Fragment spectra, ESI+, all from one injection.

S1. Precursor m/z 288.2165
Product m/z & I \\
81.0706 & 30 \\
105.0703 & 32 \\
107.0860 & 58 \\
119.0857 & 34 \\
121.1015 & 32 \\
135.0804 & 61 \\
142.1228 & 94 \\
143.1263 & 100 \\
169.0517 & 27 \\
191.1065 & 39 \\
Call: Fragments with one fitting formula: 142.1228 C8H16NO+, 81.0706 C6H9+. RT 11.2 min.

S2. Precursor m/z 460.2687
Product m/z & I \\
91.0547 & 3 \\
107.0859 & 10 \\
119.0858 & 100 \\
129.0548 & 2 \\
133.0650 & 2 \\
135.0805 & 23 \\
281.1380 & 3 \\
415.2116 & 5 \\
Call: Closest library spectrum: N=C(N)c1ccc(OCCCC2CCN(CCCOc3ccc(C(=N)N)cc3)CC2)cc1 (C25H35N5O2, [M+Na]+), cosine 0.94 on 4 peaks; too weak to name it. Ranked ion formulas (unconfirmed): C26H38NO6+, score 0.77. If C26H38NO6+: assigned ions: 415.2116 C24H31O6+, 135.0805 C9H11O+, 119.0858 C9H11+, 107.0859 C8H11+. RT 11.2 min.

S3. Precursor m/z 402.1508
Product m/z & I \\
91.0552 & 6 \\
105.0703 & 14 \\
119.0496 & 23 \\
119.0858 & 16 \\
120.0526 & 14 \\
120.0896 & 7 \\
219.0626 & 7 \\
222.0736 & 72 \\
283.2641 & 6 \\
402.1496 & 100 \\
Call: Fragments with one fitting formula: 119.0858 C9H11+, 105.0703 C8H9+. RT 11.2 min.

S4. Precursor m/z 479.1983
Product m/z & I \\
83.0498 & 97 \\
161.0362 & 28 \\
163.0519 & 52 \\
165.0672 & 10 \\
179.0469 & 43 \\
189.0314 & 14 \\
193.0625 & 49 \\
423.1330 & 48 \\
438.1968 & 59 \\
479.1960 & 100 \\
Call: Fragments with one fitting formula: 83.0498 C5H7O+. RT 11.2 min.

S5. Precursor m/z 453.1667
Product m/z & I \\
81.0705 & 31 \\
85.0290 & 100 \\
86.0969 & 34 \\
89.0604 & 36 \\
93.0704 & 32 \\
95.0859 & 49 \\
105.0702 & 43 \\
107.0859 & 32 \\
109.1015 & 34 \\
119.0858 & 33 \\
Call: Fragments with one fitting formula: 119.0858 C9H11+, 109.1015 C8H13+, 107.0859 C8H11+, 105.0702 C8H9+, 95.0859 C7H11+, 93.0704 C7H9+, 89.0604 C4H9O2+, 86.0969 C5H12N+, 85.0290 C4H5O2+, 81.0705 C6H9+. Commonly read as 89.0604 (polyethylene glycol unit), though other structures fit. RT 11.2 min.

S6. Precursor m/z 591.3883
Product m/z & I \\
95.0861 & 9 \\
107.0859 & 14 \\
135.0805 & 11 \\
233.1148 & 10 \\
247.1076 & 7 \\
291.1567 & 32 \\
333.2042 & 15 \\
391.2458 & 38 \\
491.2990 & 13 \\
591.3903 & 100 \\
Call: Fragments with one fitting formula: 135.0805 C9H11O+, 107.0859 C8H11+, 95.0861 C7H11+. RT 11.2 min.

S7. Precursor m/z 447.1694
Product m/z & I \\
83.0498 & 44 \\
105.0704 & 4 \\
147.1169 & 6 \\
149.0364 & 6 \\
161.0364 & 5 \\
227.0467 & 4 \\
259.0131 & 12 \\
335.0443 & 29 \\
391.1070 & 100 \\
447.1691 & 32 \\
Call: Ranked ion formulas (unconfirmed): C20H33O7P2+, score 0.29. Neutral losses: C4H8 to 391.1070. Fragments with one fitting formula: 147.1169 C11H15+, 83.0498 C5H7O+. RT 11.3 min.

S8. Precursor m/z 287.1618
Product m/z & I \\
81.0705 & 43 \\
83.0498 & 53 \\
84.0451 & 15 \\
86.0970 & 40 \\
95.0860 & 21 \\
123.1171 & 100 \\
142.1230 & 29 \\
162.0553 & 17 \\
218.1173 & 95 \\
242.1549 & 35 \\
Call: Fragments with one fitting formula: 142.1230 C8H16NO+, 123.1171 C9H15+, 95.0860 C7H11+, 86.0970 C5H12N+, 84.0451 C4H6NO+, 83.0498 C5H7O+, 81.0705 C6H9+. Commonly read as 86.0970 (leucine or isoleucine immonium), though other structures fit. RT 11.3 min.

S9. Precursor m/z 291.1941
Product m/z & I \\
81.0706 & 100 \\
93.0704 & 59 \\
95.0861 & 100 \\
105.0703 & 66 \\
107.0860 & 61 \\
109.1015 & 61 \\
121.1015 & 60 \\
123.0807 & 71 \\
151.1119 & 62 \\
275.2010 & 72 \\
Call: Fragments with one fitting formula: 151.1119 C10H15O+, 123.0807 C8H11O+, 121.1015 C9H13+, 109.1015 C8H13+, 107.0860 C8H11+, 105.0703 C8H9+, 95.0861 C7H11+, 93.0704 C7H9+. RT 11.3 min.

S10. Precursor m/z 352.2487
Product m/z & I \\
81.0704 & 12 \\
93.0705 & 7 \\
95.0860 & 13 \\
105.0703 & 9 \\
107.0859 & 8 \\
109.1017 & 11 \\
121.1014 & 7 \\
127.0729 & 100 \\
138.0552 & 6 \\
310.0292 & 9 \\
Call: Ion formula probably C20H34NO4+. Some main peaks are unassigned, so the spectrum may be mixed. RT 11.3 min.

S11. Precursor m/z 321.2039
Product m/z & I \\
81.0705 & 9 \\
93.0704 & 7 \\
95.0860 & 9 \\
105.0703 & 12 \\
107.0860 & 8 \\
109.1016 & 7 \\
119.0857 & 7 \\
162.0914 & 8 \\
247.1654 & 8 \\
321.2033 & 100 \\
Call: Fragments with one fitting formula: 119.0857 C9H11+, 109.1016 C8H13+, 107.0860 C8H11+, 105.0703 C8H9+, 95.0860 C7H11+, 93.0704 C7H9+, 81.0705 C6H9+. RT 11.4 min.

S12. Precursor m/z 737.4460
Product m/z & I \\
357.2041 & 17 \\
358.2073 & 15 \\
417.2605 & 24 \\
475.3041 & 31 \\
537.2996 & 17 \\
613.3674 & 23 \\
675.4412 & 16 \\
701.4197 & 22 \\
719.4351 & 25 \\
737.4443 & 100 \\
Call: Ion C38H66NaO12+, likely [M+Na]+ of C38H66O12; structure open. RT 11.4 min.

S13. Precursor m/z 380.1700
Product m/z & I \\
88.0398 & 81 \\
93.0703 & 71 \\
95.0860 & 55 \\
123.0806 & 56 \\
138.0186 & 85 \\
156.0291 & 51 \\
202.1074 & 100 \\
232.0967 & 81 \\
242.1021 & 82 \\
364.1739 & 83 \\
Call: Ion C19H26NO7+, likely [M+H]+ of C19H25NO7; structure open. Confidence 0.86. RT 11.4 min.
Annotated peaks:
88.0398 C3H6NO2+
93.0703 C7H9+
95.0860 C7H11+
123.0806 C8H11O+
138.0186 C6H4NO3+
156.0291 C6H6NO4+
202.1074 C9H16NO4+
232.0967 C13H14NO3+
242.1021 C11H16NO5+

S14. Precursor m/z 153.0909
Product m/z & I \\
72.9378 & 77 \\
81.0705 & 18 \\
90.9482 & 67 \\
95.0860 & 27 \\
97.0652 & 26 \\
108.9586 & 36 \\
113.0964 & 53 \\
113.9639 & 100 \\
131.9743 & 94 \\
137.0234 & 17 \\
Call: The ion is C9H13O2+. Possibly formed in the source. Some main peaks are unassigned, so the spectrum may be mixed. RT 11.4 min.

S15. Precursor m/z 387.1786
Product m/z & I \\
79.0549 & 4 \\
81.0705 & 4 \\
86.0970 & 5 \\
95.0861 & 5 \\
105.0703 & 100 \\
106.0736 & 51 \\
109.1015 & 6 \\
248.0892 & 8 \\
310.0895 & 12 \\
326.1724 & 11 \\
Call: Fragments with one fitting formula: 109.1015 C8H13+, 105.0703 C8H9+, 86.0970 C5H12N+. RT 11.4 min.

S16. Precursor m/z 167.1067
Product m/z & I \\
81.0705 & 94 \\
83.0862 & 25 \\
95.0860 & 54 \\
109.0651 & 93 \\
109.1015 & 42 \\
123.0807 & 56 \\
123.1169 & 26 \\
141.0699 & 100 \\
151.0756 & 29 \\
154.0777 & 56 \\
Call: Neutral losses: CO2 to 123.1169. Fragments with one fitting formula: 151.0756 C9H11O2+, 123.1169 C9H15+, 123.0807 C8H11O+, 109.1015 C8H13+, 109.0651 C7H9O+, 95.0860 C7H11+, 83.0862 C6H11+, 81.0705 C6H9+. RT 11.4 min.

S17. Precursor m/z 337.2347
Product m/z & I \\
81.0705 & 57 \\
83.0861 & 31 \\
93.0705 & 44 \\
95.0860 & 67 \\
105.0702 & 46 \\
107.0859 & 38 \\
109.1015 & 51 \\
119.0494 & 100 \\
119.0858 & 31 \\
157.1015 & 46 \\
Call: Ion formula probably C18H34NaO4+. The call may need more than this one scan. Confidence 0.67. RT 11.4 min.
Annotated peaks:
81.0705 C6H9+
83.0861 C6H11+
93.0705 C7H9+
95.0860 C7H11+
105.0702 C8H9+
107.0859 C8H11+
109.1015 C8H13+
119.0494 C8H7O+
119.0858 C9H11+
157.1015 C12H13+

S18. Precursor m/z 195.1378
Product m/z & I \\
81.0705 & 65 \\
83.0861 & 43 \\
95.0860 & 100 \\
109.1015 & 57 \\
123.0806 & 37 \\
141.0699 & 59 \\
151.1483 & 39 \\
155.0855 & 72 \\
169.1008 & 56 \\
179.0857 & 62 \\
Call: Neutral losses: CO2 to 151.1483. Fragments with one fitting formula: 151.1483 C11H19+, 123.0806 C8H11O+, 109.1015 C8H13+, 95.0860 C7H11+, 83.0861 C6H11+, 81.0705 C6H9+. RT 11.4 min.

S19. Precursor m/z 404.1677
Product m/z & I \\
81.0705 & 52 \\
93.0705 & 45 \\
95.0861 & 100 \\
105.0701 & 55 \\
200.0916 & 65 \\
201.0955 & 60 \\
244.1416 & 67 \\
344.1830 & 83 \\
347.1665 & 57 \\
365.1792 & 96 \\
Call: Fragments with one fitting formula: 105.0701 C8H9+, 95.0861 C7H11+, 93.0705 C7H9+, 81.0705 C6H9+. RT 11.4 min.

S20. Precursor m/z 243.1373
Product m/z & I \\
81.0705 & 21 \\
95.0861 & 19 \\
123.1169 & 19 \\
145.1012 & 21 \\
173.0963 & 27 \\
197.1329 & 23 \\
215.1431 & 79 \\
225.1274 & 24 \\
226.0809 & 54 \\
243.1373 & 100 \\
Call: Ion formula probably C16H19O2+. Confidence 0.59. RT 11.5 min.
Annotated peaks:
81.0705 C6H9+
95.0861 C7H11+
123.1169 C9H15+
145.1012 C11H13+ loss of C5H6O2
173.0963 C12H13O+ loss of C4H6O
197.1329 C15H17+ loss of CH2O2
215.1431 C15H19O+ loss of CO
225.1274 C16H17O+ loss of H2O
243.1373 C16H19O2+ (precursor)

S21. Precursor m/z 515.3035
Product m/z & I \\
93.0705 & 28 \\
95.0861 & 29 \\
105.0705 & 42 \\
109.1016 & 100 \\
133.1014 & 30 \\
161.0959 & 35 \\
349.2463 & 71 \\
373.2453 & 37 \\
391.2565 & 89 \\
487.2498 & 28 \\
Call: Fragments with one fitting formula: 133.1014 C10H13+, 109.1016 C8H13+, 105.0705 C8H9+, 95.0861 C7H11+, 93.0705 C7H9+. RT 11.5 min.

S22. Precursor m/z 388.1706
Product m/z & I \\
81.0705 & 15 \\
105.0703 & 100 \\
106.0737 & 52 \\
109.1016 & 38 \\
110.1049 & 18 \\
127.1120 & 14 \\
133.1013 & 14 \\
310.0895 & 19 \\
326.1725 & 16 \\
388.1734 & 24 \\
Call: Ranked ion formulas (unconfirmed): C16H26N3O8+, score 0.34. Fragments with one fitting formula: 133.1013 C10H13+, 127.1120 C8H15O+, 109.1016 C8H13+, 105.0703 C8H9+, 81.0705 C6H9+. RT 11.5 min.

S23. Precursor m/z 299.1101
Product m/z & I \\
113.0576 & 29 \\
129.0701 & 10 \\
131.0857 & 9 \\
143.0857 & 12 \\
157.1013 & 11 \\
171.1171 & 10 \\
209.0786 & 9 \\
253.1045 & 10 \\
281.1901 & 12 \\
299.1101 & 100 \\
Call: Ion formula probably C12H20NaO7+. The call may need more than this one scan. Confidence 0.73. RT 11.5 min.
Annotated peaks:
113.0576 C4H10NaO2+
129.0701 C10H9+
131.0857 C10H11+
143.0857 C11H11+
157.1013 C12H13+
209.0786 C9H14NaO4+ loss of C3H6O3
253.1045 C11H18NaO5+ loss of CH2O2
299.1101 C12H20NaO7+ (precursor)
Possible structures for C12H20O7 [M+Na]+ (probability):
3R-[3R-(3R-Hydroxybutyryloxy)-butyryloxy)buteric acid, CC(O)CC(=O)OC(C)CC(=O)OC(C)CC(=O)O 35%
other 65%

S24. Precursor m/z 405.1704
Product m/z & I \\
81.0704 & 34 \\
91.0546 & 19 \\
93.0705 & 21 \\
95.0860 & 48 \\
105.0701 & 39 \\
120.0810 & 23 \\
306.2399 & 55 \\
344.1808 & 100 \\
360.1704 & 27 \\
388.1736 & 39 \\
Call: Fragments with one fitting formula: 120.0810 C8H10N+, 105.0701 C8H9+, 95.0860 C7H11+, 93.0705 C7H9+, 91.0546 C7H7+, 81.0704 C6H9+. Commonly read as 120.0810 (phenylalanine immonium), 91.0546 (benzyl or tropylium), though other structures fit. RT 11.5 min.

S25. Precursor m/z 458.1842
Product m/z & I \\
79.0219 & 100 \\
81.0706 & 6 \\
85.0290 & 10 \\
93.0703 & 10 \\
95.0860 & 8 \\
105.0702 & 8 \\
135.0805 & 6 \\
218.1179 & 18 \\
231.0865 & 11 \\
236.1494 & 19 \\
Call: Ranked ion formulas (unconfirmed): C21H32NO8S+, score 0.72. If C21H32NO8S+: main product ions: 236.1494 C10H22NO5+, 231.0865 C10H15O6+, 218.1179 C13H16NO2+, 135.0805 C9H11O+, 105.0702 C8H9+, 95.0860 C7H11+, 93.0703 C7H9+, 85.0290 C4H5O2+, 81.0706 C6H9+, 79.0219 C2H7OS+. RT 11.5 min.

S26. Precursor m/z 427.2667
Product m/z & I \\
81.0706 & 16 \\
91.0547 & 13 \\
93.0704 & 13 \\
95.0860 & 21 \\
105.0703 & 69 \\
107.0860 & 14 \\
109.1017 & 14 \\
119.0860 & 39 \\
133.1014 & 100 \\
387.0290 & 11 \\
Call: Ranked ion formulas (unconfirmed): C21H40NaO7+, score 0.14. Fragments with one fitting formula: 133.1014 C10H13+, 119.0860 C9H11+, 109.1017 C8H13+, 107.0860 C8H11+, 105.0703 C8H9+, 95.0860 C7H11+, 93.0704 C7H9+, 91.0547 C7H7+, 81.0706 C6H9+. RT 11.5 min.

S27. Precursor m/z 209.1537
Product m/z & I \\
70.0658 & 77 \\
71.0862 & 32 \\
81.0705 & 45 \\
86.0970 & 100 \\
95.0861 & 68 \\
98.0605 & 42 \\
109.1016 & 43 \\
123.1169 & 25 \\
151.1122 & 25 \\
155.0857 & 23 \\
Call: Fragments with one fitting formula: 151.1122 C10H15O+, 123.1169 C9H15+, 109.1016 C8H13+, 95.0861 C7H11+, 86.0970 C5H12N+, 81.0705 C6H9+. Commonly read as 86.0970 (leucine or isoleucine immonium), though other structures fit. RT 11.5 min.

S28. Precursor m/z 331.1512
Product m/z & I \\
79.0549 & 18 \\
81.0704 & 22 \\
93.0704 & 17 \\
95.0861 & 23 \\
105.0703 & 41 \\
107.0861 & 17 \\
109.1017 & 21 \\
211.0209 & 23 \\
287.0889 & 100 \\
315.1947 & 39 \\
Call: Ion C17H24NaO5+, likely [M+Na]+ of C17H24O5; structure open. Confidence 0.77. RT 11.5 min.
Annotated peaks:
79.0549 C6H7+
81.0704 C6H9+
93.0704 C7H9+
95.0861 C7H11+
105.0703 C8H9+
107.0861 C8H11+
109.1017 C8H13+
287.0889 C14H16NaO5+ loss of C3H8

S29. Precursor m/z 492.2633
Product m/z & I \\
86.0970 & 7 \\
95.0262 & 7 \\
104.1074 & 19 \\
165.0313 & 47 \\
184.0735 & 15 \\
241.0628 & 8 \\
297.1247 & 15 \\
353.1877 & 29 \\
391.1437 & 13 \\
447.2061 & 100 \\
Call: Neutral losses: C2H7N to 447.2061. Fragments with one fitting formula: 104.1074 C5H14NO+, 86.0970 C5H12N+. Commonly read as 104.1074 (choline), though other structures fit. RT 11.6 min.

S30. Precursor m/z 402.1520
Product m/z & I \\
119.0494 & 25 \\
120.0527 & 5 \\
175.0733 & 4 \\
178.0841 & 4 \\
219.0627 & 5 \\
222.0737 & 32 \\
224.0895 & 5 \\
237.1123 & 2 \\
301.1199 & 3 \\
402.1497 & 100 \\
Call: Ranked ion formulas (unconfirmed): C19H25NNaO7+, score 0.21. RT 11.6 min.

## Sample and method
The study covers: Fungi, Bacteria, Eukaryota
Preparation in this study: Sediment extracts analysed by UHPLC coupled to Q Exactive Orbitrap mass spectrometer.
Method: UHPLC Q Exactive Orbitrap
Material: ocean sediment
Study: Ocean Sediments
MassIVE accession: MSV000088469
